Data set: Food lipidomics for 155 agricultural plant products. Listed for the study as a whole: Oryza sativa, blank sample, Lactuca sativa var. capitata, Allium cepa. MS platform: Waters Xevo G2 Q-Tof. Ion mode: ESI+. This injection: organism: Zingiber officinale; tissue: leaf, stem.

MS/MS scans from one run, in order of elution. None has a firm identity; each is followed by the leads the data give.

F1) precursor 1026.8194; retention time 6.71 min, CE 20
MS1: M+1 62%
159.0272 5
237.2172 6
239.2375 37 = C16H31O+
240.2325 8 = C15H30NO+
313.2718 18 = C19H37O3+
313.2861 5
323.2476 5
339.2643 3
339.2885 18 = C21H39O3+
340.2951 5
397.2603 11 = C22H37O6+
415.2696 100 = C22H39O7+
416.2734 23
417.2592 4
577.5131 20
578.5170 9
1026.8251 5 = C59H112NO12+ (precursor)
ID: Ion formula probably C59H112NO12+. (p = 0.58).
Structure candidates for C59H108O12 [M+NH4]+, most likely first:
- CCCCCCCCC=CCCCCCCCC(=O)OCC(COC1OC(C(=O)O)C(O)C(O)C1OC(=O)CCCCCCCCCCCCCCC)OC(=O)CCCCCCCCCCCCCCC (0.48)
- other (0.52)

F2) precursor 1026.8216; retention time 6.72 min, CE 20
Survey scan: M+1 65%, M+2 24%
141.0151 3
151.1465 5
237.2064 4
237.2185 4
238.2271 3
239.2348 47
240.2369 4
265.2518 3
313.2737 23 = C19H37O3+
314.2702 5 = C18H36NO3+
339.2885 18 = C21H39O3+
340.2858 12 = C20H38NO3+
397.2587 21 = C22H37O6+
415.2709 100 = C22H39O7+
416.2508 6 = C17H38NO10+
416.2706 33 = C29H36O2+•
577.5208 22 = C37H69O4+
578.5375 6
583.4479 6
595.5095 4
1026.8142 6 = C59H112NO12+ (precursor)
ID: Ion formula probably C59H112NO12+. (p = 0.58).
Structure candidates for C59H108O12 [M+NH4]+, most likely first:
- CCCCCCCCC=CCCCCCCCC(=O)OCC(COC1OC(C(=O)O)C(O)C(O)C1OC(=O)CCCCCCCCCCCCCCC)OC(=O)CCCCCCCCCCCCCCC (0.48)
- other (0.52)

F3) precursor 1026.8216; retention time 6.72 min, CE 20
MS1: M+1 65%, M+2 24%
137.1256 3
143.0314 4
237.2269 3
239.2376 43 = C16H31O+
240.2435 7
313.2680 19
314.2756 3
339.2835 15
339.2978 5
397.2405 4
397.2660 6
415.2680 100 = C22H39O7+
416.2652 22 = C21H38NO7+
417.2658 3
577.5154 15 = C37H69O4+
578.5256 7
1026.8304 8
ID: Ion formula probably C59H112NO12+. (p = 0.58)

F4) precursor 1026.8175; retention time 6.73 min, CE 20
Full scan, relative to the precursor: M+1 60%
123.1131 4
219.2139 3
237.2171 5
239.2365 52 = C16H31O+
240.2373 6
268.7677 3
313.2748 24 = C19H37O3+
314.2756 3
339.2869 11
397.2439 4
415.2700 100 = C22H39O7+
416.2696 14 = C29H36O2+•
417.2809 3
577.4978 7
577.5256 27
578.4969 5 = C32H68NO7+
578.5147 14 = C36H68NO4+
1026.8268 8 = C59H112NO12+ (precursor)
ID: Ion formula probably C59H112NO12+. (p = 0.58).
Structure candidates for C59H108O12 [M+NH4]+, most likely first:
- CCCCCCCCC=CCCCCCCCC(=O)OCC(COC1OC(C(=O)O)C(O)C(O)C1OC(=O)CCCCCCCCCCCCCCC)OC(=O)CCCCCCCCCCCCCCC (0.48)
- other (0.52)

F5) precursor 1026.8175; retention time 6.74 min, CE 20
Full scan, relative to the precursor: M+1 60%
221.1616 3
239.2375 70 = C16H31O+
240.2420 5
265.2613 4
313.2747 14 = C19H37O3+
314.2814 4
339.2886 22 = C21H39O3+
341.3036 19 = C21H41O3+
397.2599 6 = C22H37O6+
415.2706 100 = C22H39O7+
416.2694 19 = C29H36O2+•
577.5149 19
577.5494 3
578.5168 7
1026.8032 21
ID: Ion formula probably C59H112NO12+. (p = 0.58).
Structure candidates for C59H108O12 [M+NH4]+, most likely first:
- CCCCCCCCC=CCCCCCCCC(=O)OCC(COC1OC(C(=O)O)C(O)C(O)C1OC(=O)CCCCCCCCCCCCCCC)OC(=O)CCCCCCCCCCCCCCC (0.48)
- other (0.52)

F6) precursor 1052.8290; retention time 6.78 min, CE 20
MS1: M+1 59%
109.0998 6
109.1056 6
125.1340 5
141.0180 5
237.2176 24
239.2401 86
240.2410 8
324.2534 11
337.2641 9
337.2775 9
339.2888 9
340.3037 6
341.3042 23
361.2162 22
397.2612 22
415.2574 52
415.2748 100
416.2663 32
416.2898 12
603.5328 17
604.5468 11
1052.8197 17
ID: Ion formula probably C61H114NO12+. This scan alone may not settle the call.

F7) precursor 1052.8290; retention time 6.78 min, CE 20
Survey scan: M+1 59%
143.0388 3
237.2203 4
239.2302 12
239.2409 37
240.2397 8
315.2166 13 = C17H31O5+
323.2590 4
324.2478 3
337.2775 14 = C24H35N+•
338.0395 4
339.2904 13 = C21H39O3+
341.3032 17 = C21H41O3+
341.3370 4
397.2565 11 = C22H37O6+
415.2695 100 = C22H39O7+
416.2709 24
417.2818 6
443.3267 6
603.5367 13 = C39H71O4+
604.5419 5
690.1402 4
1052.8413 19 = C61H114NO12+ (precursor)
ID: [M+NH4]+ of C61H110O12; a weak lead is CCCCCC=CCC=CCCCCCCCC(=O)OCC(COC1OC(C(=O)O)C(O)C(O)C1OC(=O)CCCCCCCCCCCCCCC)OC(=O)CCCCCCCCCCCCCCCCC or something close to it. (p = 0.50).
Structure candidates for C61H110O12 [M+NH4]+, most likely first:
- CCCCCC=CCC=CCCCCCCCC(=O)OCC(COC1OC(C(=O)O)C(O)C(O)C1OC(=O)CCCCCCCCCCCCCCC)OC(=O)CCCCCCCCCCCCCCCCC (0.50)
- other (0.50)

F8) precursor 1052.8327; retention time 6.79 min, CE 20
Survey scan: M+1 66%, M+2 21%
237.2262 15
239.2240 14
239.2402 51
240.2327 4 = C15H30NO+
240.2487 6
265.2467 4
267.2690 6 = C18H35O+
268.2811 6
323.2716 7 = C24H35+
337.2772 13 = C24H35N+•
339.2810 14
341.3047 15 = C21H41O3+
397.2419 11 = C18H37O9+
397.2700 6
415.2699 100 = C22H39O7+
415.2866 38
416.2701 37 = C29H36O2+•
443.2993 4
603.5195 7 = C35H71O7+
603.5516 15
604.5136 11 = C34H70NO7+
780.5424 6
ID: Ion formula probably C61H114NO12+. This scan alone may not settle the call. (p = 0.70)

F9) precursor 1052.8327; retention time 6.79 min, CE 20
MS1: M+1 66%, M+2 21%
135.1203 3
137.1308 7
159.0311 5
237.2032 3
237.2300 3
239.2400 63
240.2473 8
323.2470 9
337.2601 13 = C17H37O6+
337.2783 3
339.2861 7
341.3051 13 = C21H41O3+
341.3189 13 = C25H41+
397.2633 7
415.2700 100 = C22H39O7+
416.2743 31
417.2559 17 = C32H33+
603.5278 6
603.5522 12 = C36H75O6+
604.5238 4
604.5609 5
1052.8452 17 = C61H114NO12+ (precursor)
ID: Ion formula probably C61H114NO12+. This scan alone may not settle the call. (p = 0.70).
Structure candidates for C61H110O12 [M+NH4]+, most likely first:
- CCCCCC=CCC=CCCCCCCCC(=O)OCC(COC1OC(C(=O)O)C(O)C(O)C1OC(=O)CCCCCCCCCCCCCCC)OC(=O)CCCCCCCCCCCCCCCCC (0.33)
- other (0.67)

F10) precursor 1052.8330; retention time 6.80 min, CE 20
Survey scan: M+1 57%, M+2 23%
143.0382 4
237.2202 6 = C16H29O+
237.2309 3
239.2373 41 = C16H31O+
240.2429 7
257.2446 4
337.2617 4
337.2784 13 = C24H35N+•
341.3054 23 = C21H41O3+
342.3056 3
397.2584 9 = C22H37O6+
398.2679 3
415.2687 100 = C22H39O7+
415.4672 3
416.2747 25
443.2957 5 = C31H39O2+
603.5284 15
603.5568 4 = C36H75O6+
604.5374 4
ID: [M+NH4]+ of C61H110O12; a weak lead is CCCCCC=CCC=CCCCCCCCC(=O)OCC(COC1OC(C(=O)O)C(O)C(O)C1OC(=O)CCCCCCCCCCCCCCC)OC(=O)CCCCCCCCCCCCCCCCC or something close to it. (p = 0.51).
Structure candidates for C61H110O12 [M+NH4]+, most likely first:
- CCCCCC=CCC=CCCCCCCCC(=O)OCC(COC1OC(C(=O)O)C(O)C(O)C1OC(=O)CCCCCCCCCCCCCCC)OC(=O)CCCCCCCCCCCCCCCCC (0.51)
- other (0.49)

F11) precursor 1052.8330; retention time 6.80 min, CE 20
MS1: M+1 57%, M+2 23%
159.0283 4
237.2156 4
237.2288 3
239.2396 34
240.2494 7
323.2650 3
337.2651 5
337.2777 6
339.2944 6
341.3036 19 = C21H41O3+
342.3177 3
397.2467 5
415.2707 100 = C22H39O7+
416.2760 31
603.5377 14 = C39H71O4+
604.5222 8
619.1392 4
ID: [M+NH4]+ of C61H110O12; a weak lead is CCCCCC=CCC=CCCCCCCCC(=O)OCC(COC1OC(C(=O)O)C(O)C(O)C1OC(=O)CCCCCCCCCCCCCCC)OC(=O)CCCCCCCCCCCCCCCCC or something close to it. (p = 0.51).
Structure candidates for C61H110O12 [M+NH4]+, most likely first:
- CCCCCC=CCC=CCCCCCCCC(=O)OCC(COC1OC(C(=O)O)C(O)C(O)C1OC(=O)CCCCCCCCCCCCCCC)OC(=O)CCCCCCCCCCCCCCCCC (0.51)
- other (0.49)

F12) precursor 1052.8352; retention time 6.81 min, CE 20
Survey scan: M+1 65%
237.2190 4
237.2322 3
239.2402 40
337.2709 15
338.2834 4
341.2922 4
341.3127 12
397.2621 6
415.2694 100 = C22H39O7+
416.2775 19
603.5016 4
603.5374 20 = C39H71O4+
604.5322 6 = C38H70NO4+
1052.8456 18 = C61H114NO12+ (precursor)
ID: [M+NH4]+ of C61H110O12; a weak lead is CCCCCC=CCC=CCCCCCCCC(=O)OCC(COC1OC(C(=O)O)C(O)C(O)C1OC(=O)CCCCCCCCCCCCCCC)OC(=O)CCCCCCCCCCCCCCCCC or something close to it. (p = 0.52).
Structure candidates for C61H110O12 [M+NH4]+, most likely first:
- CCCCCC=CCC=CCCCCCCCC(=O)OCC(COC1OC(C(=O)O)C(O)C(O)C1OC(=O)CCCCCCCCCCCCCCC)OC(=O)CCCCCCCCCCCCCCCCC (0.52)
- other (0.48)

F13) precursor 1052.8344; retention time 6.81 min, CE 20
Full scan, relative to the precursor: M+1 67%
237.2219 10 = C16H29O+
239.2377 41 = C16H31O+
240.2419 7
323.2556 4
337.2726 12 = C21H37O3+
337.2869 3
341.3084 21 = C24H39N+•
342.3122 4
397.2484 5
397.2676 7
415.2696 100 = C22H39O7+
416.2576 10 = C28H34NO2+
416.2761 22
443.2866 3
603.5330 18 = C39H71O4+
604.5284 11 = C38H70NO4+
1052.8304 14 = C61H114NO12+ (precursor)
ID: Ion formula probably C61H114NO12+. (p = 0.72)

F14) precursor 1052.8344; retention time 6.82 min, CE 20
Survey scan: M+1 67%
214.2603 3
237.2263 7
239.2380 36 = C16H31O+
267.2734 3
337.2761 14
341.3005 11
341.3155 4
342.3101 5
397.2583 17 = C22H37O6+
415.2701 100 = C22H39O7+
416.2493 3
416.2800 21 = C25H38NO4+
443.3007 4
603.5361 14 = C39H71O4+
605.5486 4
681.5399 5
1052.8356 15 = C61H114NO12+ (precursor)
ID: Ion formula probably C61H114NO12+. (p = 0.72)

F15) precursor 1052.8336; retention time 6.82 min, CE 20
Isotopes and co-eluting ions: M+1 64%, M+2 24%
237.2165 3
237.2301 5
238.2291 3
239.2377 47 = C16H31O+
240.2414 5
267.2718 3
337.2766 16 = C24H35N+•
341.3059 26 = C21H41O3+
397.2344 14
397.2617 3
415.2682 100 = C22H39O7+
416.2522 6
416.2735 18
603.5397 19
604.5334 6 = C38H70NO4+
606.5580 9
621.5532 3
755.5701 9 = C43H79O10+
756.5804 5 = C39H82NO12+
ID: [M+NH4]+ of C61H110O12; a weak lead is CCCCCC=CCC=CCCCCCCCC(=O)OCC(COC1OC(C(=O)O)C(O)C(O)C1OC(=O)CCCCCCCCCCCCCCC)OC(=O)CCCCCCCCCCCCCCCCC or something close to it. (p = 0.50).
Structure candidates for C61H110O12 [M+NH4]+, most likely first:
- CCCCCC=CCC=CCCCCCCCC(=O)OCC(COC1OC(C(=O)O)C(O)C(O)C1OC(=O)CCCCCCCCCCCCCCC)OC(=O)CCCCCCCCCCCCCCCCC (0.50)
- other (0.50)

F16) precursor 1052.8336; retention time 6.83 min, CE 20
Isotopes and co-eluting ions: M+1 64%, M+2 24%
237.2231 4
239.2263 6
239.2399 28
240.2424 5
267.2686 3
337.2711 12
338.2757 4
341.3047 23 = C21H41O3+
341.3321 4
397.2587 12 = C22H37O6+
415.2700 100 = C22H39O7+
416.2672 16
603.4882 3
603.5427 13
604.5295 9 = C38H70NO4+
605.5552 4
1052.8463 9 = C61H114NO12+ (precursor)
ID: [M+NH4]+ of C61H110O12; a weak lead is CCCCCC=CCC=CCCCCCCCC(=O)OCC(COC1OC(C(=O)O)C(O)C(O)C1OC(=O)CCCCCCCCCCCCCCC)OC(=O)CCCCCCCCCCCCCCCCC or something close to it. (p = 0.51).
Structure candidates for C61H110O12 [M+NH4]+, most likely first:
- CCCCCC=CCC=CCCCCCCCC(=O)OCC(COC1OC(C(=O)O)C(O)C(O)C1OC(=O)CCCCCCCCCCCCCCC)OC(=O)CCCCCCCCCCCCCCCCC (0.51)
- other (0.49)

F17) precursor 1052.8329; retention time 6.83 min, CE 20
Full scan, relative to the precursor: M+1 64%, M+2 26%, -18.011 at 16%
179.2085 4
221.2235 3
237.2176 4
239.2384 39 = C16H31O+
240.2449 6
267.2677 5 = C18H35O+
323.2518 6
337.2728 10 = C21H37O3+
337.2946 4
338.2911 5
341.3055 15 = C21H41O3+
397.2513 8 = C29H33O+
415.2670 100 = C22H39O7+
416.2726 13
603.5287 15
604.5131 3
1052.8286 8 = C61H114NO12+ (precursor)
ID: [M+NH4]+ of C61H110O12; a weak lead is CCCCCC=CCC=CCCCCCCCC(=O)OCC(COC1OC(C(=O)O)C(O)C(O)C1OC(=O)CCCCCCCCCCCCCCC)OC(=O)CCCCCCCCCCCCCCCCC or something close to it. (p = 0.50).
Structure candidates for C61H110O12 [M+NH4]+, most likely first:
- CCCCCC=CCC=CCCCCCCCC(=O)OCC(COC1OC(C(=O)O)C(O)C(O)C1OC(=O)CCCCCCCCCCCCCCC)OC(=O)CCCCCCCCCCCCCCCCC (0.50)
- other (0.50)

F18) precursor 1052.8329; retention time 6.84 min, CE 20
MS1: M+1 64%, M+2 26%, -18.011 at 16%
237.2229 5 = C16H29O+
239.2381 29 = C16H31O+
240.2423 7
337.2725 21 = C21H37O3+
341.2898 4
341.3072 15
397.2553 4
415.1520 3
415.2666 100 = C22H39O7+
416.2745 14
417.2684 5
603.5165 8 = C35H71O7+
603.5639 6
604.5114 4 = C34H70NO7+
604.5538 3
1052.8458 6 = C61H114NO12+ (precursor)
ID: [M+NH4]+ of C61H110O12; a weak lead is CCCCCC=CCC=CCCCCCCCC(=O)OCC(COC1OC(C(=O)O)C(O)C(O)C1OC(=O)CCCCCCCCCCCCCCC)OC(=O)CCCCCCCCCCCCCCCCC or something close to it. (p = 0.50).
Structure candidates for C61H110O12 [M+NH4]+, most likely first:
- CCCCCC=CCC=CCCCCCCCC(=O)OCC(COC1OC(C(=O)O)C(O)C(O)C1OC(=O)CCCCCCCCCCCCCCC)OC(=O)CCCCCCCCCCCCCCCCC (0.50)
- other (0.50)

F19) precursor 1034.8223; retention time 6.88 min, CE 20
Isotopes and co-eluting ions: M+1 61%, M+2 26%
143.9870 7
161.1347 11
213.1396 7
239.2478 25
261.2211 8 = C18H29O+
263.2357 26 = C18H31O+
263.2478 6
264.2414 13
313.2747 89 = C19H37O3+
337.2748 100 = C21H37O3+
338.2873 13
339.2940 8
371.2488 10
401.2967 12
425.2950 7
575.5024 72 = C37H67O4+
576.4998 8 = C36H66NO4+
576.5276 16 = C41H68O+•
577.5054 15
599.5071 15 = C39H67O4+
617.5118 19 = C39H69O5+
1034.8074 43
ID: Ion formula probably C61H112NO11+. This ion alone may not settle the call. (p = 0.69)

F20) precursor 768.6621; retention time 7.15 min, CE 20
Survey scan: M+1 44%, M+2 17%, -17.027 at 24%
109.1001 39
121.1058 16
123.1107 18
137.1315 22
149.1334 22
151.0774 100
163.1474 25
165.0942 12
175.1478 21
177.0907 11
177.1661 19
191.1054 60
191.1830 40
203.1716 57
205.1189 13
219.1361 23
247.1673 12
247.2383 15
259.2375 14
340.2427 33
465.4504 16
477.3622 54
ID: Ion formula probably C53H86NO2+.

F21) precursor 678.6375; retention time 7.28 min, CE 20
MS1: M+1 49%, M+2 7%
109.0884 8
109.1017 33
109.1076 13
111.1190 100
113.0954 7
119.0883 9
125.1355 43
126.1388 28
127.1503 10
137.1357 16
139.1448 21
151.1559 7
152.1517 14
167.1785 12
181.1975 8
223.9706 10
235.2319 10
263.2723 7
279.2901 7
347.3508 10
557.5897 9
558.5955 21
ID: Ion formula probably C43H84NO4+. Much of the strong signal is not assigned to this ion.

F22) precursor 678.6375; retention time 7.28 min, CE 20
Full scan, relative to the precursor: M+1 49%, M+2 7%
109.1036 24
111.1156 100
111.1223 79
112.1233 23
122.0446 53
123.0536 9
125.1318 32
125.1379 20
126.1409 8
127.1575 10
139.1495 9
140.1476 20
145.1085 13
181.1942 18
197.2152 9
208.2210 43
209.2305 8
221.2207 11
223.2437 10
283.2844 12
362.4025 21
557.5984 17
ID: Ion formula probably C43H84NO4+. This scan alone may not settle the call.
